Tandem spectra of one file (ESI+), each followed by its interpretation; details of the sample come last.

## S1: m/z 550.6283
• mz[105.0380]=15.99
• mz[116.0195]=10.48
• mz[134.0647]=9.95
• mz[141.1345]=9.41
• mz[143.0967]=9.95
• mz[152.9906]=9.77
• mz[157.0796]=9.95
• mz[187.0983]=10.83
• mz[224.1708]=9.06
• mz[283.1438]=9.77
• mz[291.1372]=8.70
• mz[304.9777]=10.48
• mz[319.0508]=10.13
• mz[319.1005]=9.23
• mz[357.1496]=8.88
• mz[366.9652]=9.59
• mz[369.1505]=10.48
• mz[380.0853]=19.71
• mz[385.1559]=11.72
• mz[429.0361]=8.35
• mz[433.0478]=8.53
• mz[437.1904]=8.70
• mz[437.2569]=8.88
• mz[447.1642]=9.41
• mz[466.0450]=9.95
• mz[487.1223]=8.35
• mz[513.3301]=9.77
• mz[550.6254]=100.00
Best ion formula, uncertain: C38H80N+. Eluted at 6.3 min.

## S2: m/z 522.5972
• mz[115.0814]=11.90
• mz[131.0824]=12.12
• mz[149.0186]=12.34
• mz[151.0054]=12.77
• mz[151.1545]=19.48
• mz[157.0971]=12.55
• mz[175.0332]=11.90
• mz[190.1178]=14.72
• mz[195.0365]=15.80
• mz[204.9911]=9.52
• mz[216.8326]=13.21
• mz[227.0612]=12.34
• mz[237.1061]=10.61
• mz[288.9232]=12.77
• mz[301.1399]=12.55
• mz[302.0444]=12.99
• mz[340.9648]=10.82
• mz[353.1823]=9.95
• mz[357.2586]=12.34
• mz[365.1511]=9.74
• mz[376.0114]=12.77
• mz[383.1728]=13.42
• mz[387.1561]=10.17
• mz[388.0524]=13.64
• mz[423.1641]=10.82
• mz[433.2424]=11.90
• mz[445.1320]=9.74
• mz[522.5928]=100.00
Best ion formula, uncertain: C36H76N+. Much of the strong signal is not assigned to this ion. Eluted at 6.4 min.

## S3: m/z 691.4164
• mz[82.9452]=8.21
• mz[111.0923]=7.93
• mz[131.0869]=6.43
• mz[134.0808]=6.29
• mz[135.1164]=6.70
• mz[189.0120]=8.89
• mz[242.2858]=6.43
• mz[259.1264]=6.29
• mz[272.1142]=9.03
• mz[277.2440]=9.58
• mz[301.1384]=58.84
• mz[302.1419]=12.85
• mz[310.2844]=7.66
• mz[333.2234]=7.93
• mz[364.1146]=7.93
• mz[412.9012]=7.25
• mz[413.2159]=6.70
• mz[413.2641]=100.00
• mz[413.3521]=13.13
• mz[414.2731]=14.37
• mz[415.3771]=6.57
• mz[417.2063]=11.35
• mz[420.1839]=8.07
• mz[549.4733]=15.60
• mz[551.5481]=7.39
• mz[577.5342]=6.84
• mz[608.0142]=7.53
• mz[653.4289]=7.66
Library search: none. No formula scored well. Fragments with one fitting formula: 135.1164 C10H15+, 134.0808 C5H12NO3+, 111.0923 C6H11N2+. Eluted at 7.4 min.

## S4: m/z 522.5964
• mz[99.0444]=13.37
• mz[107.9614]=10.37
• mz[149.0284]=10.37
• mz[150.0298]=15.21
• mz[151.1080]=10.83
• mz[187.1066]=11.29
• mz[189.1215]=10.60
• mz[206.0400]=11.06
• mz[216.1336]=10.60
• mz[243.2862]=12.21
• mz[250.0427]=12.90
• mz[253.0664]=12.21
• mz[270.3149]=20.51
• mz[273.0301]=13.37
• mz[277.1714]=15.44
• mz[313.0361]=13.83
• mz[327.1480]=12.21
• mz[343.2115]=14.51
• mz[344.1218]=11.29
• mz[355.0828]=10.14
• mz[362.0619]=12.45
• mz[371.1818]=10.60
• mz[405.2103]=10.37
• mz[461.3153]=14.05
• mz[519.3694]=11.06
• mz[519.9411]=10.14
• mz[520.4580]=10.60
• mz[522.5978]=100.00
Best ion formula, uncertain: C36H76N+. Much of the strong signal is not assigned to this ion. Eluted at 8.2 min.

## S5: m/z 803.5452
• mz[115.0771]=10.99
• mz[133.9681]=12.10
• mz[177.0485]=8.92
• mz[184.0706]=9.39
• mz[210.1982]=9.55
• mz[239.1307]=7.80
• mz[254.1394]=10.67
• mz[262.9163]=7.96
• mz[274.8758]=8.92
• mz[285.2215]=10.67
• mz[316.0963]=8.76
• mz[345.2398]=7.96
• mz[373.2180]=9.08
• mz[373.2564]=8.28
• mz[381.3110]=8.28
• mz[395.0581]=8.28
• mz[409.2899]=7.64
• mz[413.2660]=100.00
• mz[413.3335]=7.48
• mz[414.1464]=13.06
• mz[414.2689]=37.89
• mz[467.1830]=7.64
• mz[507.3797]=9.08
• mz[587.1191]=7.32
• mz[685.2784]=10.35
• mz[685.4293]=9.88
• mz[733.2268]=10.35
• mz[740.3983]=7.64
Best ion formula, uncertain: C48H76NaO8+. (p = 0.58). Eluted at 8.2 min.
Peak formulas, by exact mass: 285.2215 = C20H29O+

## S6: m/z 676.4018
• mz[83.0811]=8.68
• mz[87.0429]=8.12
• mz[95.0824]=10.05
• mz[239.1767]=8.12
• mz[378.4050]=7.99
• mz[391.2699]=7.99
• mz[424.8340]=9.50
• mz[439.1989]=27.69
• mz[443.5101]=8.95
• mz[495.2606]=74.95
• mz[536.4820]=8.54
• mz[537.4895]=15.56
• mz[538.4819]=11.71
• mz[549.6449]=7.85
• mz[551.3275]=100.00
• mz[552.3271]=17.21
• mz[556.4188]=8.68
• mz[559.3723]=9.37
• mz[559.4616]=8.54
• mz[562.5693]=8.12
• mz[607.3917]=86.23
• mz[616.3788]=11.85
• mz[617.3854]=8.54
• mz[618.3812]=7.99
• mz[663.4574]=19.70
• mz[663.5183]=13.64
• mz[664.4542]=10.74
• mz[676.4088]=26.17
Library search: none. No formula scored well. Mass differences fit C2H4O2 to 616.3788. Fragments with one fitting formula: 87.0429 C4H7O2+. Eluted at 8.9 min.

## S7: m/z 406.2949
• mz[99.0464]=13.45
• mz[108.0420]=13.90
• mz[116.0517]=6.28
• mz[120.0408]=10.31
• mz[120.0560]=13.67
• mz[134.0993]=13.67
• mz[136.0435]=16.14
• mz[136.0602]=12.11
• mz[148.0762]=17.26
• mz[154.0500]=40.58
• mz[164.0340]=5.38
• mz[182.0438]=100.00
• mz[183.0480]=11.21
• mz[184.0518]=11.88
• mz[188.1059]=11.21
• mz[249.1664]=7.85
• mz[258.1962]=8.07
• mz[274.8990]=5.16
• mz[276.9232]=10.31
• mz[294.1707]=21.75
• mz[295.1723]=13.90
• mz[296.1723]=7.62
Ion C24H40NO4+, likely [M+H]+ of C24H39NO4; structure open. (p = 0.72). Eluted at 9.8 min.
Peak formulas, by exact mass: 294.1707 = C16H24NO4+ (C8H16 lost); 188.1059 = C12H14NO+; 182.0438 = C8H8NO4+; 164.0340 = C8H6NO3+; 154.0500 = C7H8NO3+; 148.0762 = C9H10NO+; 136.0602 = C4H10NO4+
Candidates for C24H39NO4 [M+H]+, with the chance of each: bis(2-ethylhexyl) 2-aminobenzene-1,4-dicarboxylate, CCCCC(CC)COC(=O)c1ccc(C(=O)OCC(CC)CCCC)c(N)c1: 0.12; bis(2-ethylhexyl) 5-aminobenzene-1,3-dicarboxylate, CCCCC(CC)COC(=O)c1cc(N)cc(C(=O)OCC(CC)CCCC)c1: 0.04; dioctyl 5-aminobenzene-1,3-dicarboxylate, CCCCCCCCOC(=O)c1cc(N)cc(C(=O)OCCCCCCCC)c1: 0.03; other: 0.81

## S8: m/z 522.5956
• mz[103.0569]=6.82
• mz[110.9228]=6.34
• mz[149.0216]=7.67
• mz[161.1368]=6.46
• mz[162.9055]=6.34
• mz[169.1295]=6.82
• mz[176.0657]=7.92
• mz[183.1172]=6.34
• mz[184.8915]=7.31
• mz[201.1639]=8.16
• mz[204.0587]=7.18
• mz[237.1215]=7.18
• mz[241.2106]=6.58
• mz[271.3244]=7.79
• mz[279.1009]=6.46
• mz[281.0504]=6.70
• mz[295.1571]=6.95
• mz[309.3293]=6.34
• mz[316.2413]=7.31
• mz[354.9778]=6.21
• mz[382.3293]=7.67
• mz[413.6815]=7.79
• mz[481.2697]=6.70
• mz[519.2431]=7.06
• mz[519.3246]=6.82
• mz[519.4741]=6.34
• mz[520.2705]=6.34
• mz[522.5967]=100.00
Best ion formula, uncertain: C36H76N+. Eluted at 10.6 min.

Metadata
Sample origin: Escherichia coli
Acquired on: maXis
Preparation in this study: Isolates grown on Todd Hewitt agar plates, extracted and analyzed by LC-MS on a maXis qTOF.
Medium: Todd Hewitt agar
Material: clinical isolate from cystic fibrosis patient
Dataset: CF Strains Todd Hewitt Agar
Keywords: Cystic fibrosis, bacterial isolates
